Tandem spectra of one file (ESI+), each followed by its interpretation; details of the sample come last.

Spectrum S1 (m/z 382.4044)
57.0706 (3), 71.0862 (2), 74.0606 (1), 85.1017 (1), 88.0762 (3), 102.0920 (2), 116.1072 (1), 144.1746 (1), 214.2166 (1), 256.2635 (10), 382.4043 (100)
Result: Ion C25H52NO+, likely [M+H]+ of C25H51NO; structure open. Collision energy 30.
Candidates for C25H51NO [M+H]+, with the chance of each: N-nonylhexadecanamide, CCCCCCCCCCCCCCCC(=O)NCCCCCCCCC 19%; N-(7-methyloctyl)hexadecanamide, CCCCCCCCCCCCCCCC(=O)NCCCCCCC(C)C 18%; none of these 63%

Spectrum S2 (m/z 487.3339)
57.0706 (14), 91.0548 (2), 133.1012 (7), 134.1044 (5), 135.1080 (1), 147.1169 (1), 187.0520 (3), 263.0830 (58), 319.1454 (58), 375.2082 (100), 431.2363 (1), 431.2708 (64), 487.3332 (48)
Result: Ion C30H48O3P+, likely [M+H]+ of C30H47O3P; structure open. Collision energy 30.

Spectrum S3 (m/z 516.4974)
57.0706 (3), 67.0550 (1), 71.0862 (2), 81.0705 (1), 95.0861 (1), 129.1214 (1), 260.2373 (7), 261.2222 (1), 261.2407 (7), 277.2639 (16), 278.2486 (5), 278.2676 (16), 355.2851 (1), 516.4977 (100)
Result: Ion C34H63N2O+, likely [M+H]+ of C34H62N2O; structure open. What was isolated is the M+1 isotope of that ion. Collision energy 30.

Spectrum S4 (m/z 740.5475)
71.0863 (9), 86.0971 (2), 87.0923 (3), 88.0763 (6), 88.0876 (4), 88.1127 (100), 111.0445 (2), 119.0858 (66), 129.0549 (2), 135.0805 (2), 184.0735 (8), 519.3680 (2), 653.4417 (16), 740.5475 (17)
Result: Ranked ion formulas (unconfirmed): C45H74NO7+, score 0.54. The first would be C45H73NO7 as [M+H]+. Under C45H74NO7+: fragment formulas: 653.4417 C40H61O7+, 119.0858 C9H11+, 88.1127 C5H14N+, 71.0863 C5H11+. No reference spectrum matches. Collision energy 30.

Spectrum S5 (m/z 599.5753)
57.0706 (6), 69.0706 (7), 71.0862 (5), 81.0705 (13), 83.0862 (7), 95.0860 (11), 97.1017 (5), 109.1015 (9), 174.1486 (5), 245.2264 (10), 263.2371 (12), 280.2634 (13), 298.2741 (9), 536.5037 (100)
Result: Fragments with one fitting formula: 109.1015 C8H13+, 95.0860 C7H11+, 83.0862 C6H11+, 81.0705 C6H9+, 69.0706 C5H9+. No formula scored well. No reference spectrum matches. Collision energy 30.

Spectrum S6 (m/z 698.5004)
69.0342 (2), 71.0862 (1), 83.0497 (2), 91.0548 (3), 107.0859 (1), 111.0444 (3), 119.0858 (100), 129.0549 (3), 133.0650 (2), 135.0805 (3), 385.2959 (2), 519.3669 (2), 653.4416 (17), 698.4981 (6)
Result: Main product ions: 653.4416 C40H61O7+, 119.0858 C9H11+. Ion formula probably C42H68NO7+. Collision energy 30.
Candidates for C42H64O7 [M+NH4]+, with the chance of each: CCCCCCCCCCCCCCCCCC(=O)OCC(O)C1OC(c2ccc(C)c(C)c2)OC2COC(c3ccc(C)c(C)c3)OC21 33%; none of these 67%

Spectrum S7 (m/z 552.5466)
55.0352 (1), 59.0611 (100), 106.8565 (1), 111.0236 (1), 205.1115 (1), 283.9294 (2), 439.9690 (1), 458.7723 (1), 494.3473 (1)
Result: Fragments with one fitting formula: 59.0611 C2H7N2+. Ranked ion formulas (unconfirmed): C34H70N3O2+, score 0.42. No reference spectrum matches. Collision energy 30.

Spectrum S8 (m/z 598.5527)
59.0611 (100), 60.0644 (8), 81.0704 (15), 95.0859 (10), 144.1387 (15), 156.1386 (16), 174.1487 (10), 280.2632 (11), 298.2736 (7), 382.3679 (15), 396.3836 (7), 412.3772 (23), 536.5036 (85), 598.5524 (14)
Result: Fragments with one fitting formula: 156.1386 C9H18NO+, 144.1387 C8H18NO+, 95.0859 C7H11+, 81.0704 C6H9+, 59.0611 C2H7N2+. No formula scored well. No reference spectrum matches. Collision energy 30.

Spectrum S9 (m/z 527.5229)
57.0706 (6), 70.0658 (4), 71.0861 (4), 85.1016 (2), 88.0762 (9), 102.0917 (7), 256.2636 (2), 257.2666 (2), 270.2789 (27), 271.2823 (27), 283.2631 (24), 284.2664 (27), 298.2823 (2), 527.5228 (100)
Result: Ion formula C33H68NO3+; adduct and structure open. What was isolated is the M+1 isotope of that ion. Collision energy 30.

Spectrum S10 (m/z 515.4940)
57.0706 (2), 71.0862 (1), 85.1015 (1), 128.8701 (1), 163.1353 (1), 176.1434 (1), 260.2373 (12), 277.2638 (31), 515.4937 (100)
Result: Ion formula probably C34H63N2O+. Collision energy 30.

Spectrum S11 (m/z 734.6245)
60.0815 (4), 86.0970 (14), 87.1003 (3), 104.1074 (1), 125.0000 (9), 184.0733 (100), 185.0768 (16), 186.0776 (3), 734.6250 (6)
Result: [M+H]+ of SM 36:0;O2, C41H85N2O6P. What was isolated is the M+1 isotope of that ion. Collision energy 30.

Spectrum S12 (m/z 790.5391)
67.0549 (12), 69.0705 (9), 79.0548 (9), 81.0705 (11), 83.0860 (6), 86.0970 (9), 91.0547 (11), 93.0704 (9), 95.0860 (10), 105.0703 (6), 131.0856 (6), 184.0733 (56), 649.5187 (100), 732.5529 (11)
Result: Fragment formulas: 184.0733 C5H15NO4P+, 95.0860 C7H11+, 91.0547 C7H7+, 81.0705 C6H9+, 79.0548 C6H7+, 67.0549 C5H7+. Ion formula C45H77NO8P+; adduct and structure open. Collision energy 30.

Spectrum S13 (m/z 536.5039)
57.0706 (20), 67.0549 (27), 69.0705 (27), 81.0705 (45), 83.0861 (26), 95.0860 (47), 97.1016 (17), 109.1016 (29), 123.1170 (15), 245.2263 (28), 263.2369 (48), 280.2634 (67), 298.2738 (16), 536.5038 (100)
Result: Ion C34H66NO3+, likely [M+H]+ of C34H65NO3; structure open. Collision energy 30.

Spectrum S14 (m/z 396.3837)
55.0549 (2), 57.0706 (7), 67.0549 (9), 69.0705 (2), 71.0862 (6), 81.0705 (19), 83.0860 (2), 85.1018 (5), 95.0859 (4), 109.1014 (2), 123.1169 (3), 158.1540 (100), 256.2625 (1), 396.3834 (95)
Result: Tentatively N-octyl-5-oxoheptadecanamide, CCCCCCCCCCCCC(=O)CCCC(=O)NCCCCCCCC or a related isomer (C25H49NO2, [M+H]+). Collision energy 30.

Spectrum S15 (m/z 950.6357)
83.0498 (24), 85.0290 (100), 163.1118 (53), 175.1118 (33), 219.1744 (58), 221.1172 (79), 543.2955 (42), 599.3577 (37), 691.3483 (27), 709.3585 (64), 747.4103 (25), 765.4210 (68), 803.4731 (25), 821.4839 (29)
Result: Ion formula probably C56H88NO11+. Collision energy 30.
Candidates for C56H84O11 [M+NH4]+, with the chance of each: CC(C)(C)c1cc(CCC(=O)OCC(CO)(COC(=O)CCc2cc(C(C)(C)C)c(O)c(C(C)(C)C)c2)COC(=O)C(O)Cc2cc(C(C)(C)C)c(O)c(C(C)(C)C)c2)cc(C(C)(C)C)c1O (in silico) 5%; CC(C)(C)c1cc(CCC(=O)OCC(CO)(COC(=O)CCc2cc(C(C)(C)C)c(O)c(C(C)(C)C)c2)COC(=O)CCc2cc(C(C)(C)C)c(O)c(C(C)(C)CO)c2)cc(C(C)(C)C)c1O (in silico) 4%; CC(C)(C)c1cc(CCC(=O)OCC(CO)(COC(=O)CCc2cc(C(C)(C)C)c(O)c(C(C)(C)C)c2)COC(=O)CCc2cc(C(C)(C)C)c(O)c(C(C)(C)C)c2O)cc(C(C)(C)C)c1O (in silico) 3%; none of these 88%

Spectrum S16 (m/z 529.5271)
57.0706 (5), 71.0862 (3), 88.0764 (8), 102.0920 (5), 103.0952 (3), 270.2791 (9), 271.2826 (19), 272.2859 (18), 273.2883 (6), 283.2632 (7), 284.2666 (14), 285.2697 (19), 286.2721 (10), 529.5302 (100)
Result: Fragments with one fitting formula: 102.0920 C5H12NO+, 88.0764 C4H10NO+, 71.0862 C5H11+. No formula scored well. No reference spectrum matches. Collision energy 30.

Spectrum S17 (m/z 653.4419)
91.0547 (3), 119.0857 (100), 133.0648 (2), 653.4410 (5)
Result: Ion formula probably C40H61O7+. This ion alone may not settle the call. Collision energy 30.

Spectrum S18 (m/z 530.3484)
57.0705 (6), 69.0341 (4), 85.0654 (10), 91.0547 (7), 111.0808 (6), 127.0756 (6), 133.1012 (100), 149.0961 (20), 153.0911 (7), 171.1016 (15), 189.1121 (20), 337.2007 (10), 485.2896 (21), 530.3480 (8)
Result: Ion C31H48NO6+, likely [M+NH4]+ of C31H44O6; structure open. Collision energy 30.

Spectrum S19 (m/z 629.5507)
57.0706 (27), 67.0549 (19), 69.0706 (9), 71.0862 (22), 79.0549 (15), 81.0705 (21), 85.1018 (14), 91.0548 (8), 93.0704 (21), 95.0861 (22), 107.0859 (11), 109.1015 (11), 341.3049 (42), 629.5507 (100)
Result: Ion formula probably C41H73O4+. Collision energy 30.

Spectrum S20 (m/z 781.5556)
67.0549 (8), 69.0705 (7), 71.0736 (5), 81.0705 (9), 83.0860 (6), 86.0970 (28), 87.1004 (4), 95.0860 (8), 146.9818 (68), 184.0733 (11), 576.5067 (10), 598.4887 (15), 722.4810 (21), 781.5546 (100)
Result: Probably PC 34:2, C42H80NO8P, as [M+Na]+. What was isolated is the M+1 isotope of that ion. Collision energy 30.

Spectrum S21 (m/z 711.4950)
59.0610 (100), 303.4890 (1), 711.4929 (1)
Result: Ion formula probably C42H67N2O7+. This ion alone may not settle the call. Collision energy 30.

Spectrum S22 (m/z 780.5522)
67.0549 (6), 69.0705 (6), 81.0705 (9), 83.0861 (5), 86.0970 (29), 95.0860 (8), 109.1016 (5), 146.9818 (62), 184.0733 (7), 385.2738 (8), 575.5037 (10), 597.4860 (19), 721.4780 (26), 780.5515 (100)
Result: Main product ions: 146.9818 C2H5NaO4P+, 95.0860 C7H11+, 86.0970 C5H12N+, 81.0705 C6H9+. Ion C42H80NNaO8P+, likely [M+Na]+ of C42H80NO8P; structure open. Likely class: Glycerophospholipids. Collision energy 30.

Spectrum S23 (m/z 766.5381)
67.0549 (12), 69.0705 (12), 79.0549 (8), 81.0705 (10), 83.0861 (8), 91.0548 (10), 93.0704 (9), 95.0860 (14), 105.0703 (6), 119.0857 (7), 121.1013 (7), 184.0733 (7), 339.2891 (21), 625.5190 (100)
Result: Neutral losses: C2H8NO4P to 625.5190. Ion formula C43H77NO8P+; adduct and structure open. Collision energy 30.

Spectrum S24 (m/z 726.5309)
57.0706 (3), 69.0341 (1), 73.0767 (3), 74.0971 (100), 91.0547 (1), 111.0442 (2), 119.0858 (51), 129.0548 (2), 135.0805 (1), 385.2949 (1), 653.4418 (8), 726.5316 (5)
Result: Fragments with one fitting formula: 119.0858 C9H11+, 74.0971 C4H12N+. Ranked ion formulas (unconfirmed): C44H72NO7+, score 0.84. The first would be C44H71NO7 as [M+H]+. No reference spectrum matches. Collision energy 30.

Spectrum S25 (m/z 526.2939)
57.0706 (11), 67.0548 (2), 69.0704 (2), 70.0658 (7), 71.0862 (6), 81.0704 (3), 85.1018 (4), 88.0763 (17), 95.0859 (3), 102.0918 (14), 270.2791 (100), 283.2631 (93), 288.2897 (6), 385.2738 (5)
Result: Fragments with one fitting formula: 102.0918 C5H12NO+, 88.0763 C4H10NO+, 71.0862 C5H11+, 70.0658 C4H8N+. No formula scored well. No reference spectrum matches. Collision energy 30.

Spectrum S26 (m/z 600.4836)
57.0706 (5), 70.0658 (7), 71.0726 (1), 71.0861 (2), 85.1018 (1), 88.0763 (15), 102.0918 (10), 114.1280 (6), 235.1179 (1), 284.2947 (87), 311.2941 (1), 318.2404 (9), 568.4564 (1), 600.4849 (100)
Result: Fragments with one fitting formula: 114.1280 C7H16N+, 102.0918 C5H12NO+, 88.0763 C4H10NO+, 70.0658 C4H8N+, 57.0706 C4H9+. No formula scored well. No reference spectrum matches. Collision energy 30.

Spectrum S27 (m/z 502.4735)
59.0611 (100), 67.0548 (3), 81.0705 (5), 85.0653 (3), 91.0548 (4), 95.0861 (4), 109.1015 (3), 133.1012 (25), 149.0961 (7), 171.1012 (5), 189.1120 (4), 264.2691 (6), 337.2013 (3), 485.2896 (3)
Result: Assigned ions: 264.2691 C18H34N+, 149.0961 C10H13O+, 133.1012 C10H13+, 59.0611 C2H7N2+. Ion formula probably C32H60N3O+. Collision energy 30.

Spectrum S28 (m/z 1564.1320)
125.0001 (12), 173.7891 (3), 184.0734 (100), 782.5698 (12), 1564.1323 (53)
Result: Tentatively the lipid PC 36:4 (C44H80NO8P, [2M+H]+). This ion alone may not settle the call. Collision energy 30.

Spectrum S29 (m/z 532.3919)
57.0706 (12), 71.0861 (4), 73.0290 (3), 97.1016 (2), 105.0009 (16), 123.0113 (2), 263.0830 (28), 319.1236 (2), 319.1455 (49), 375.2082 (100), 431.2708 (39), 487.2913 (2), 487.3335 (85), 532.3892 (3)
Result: Ion formula C32H55NO3P+; adduct and structure open. Collision energy 30.
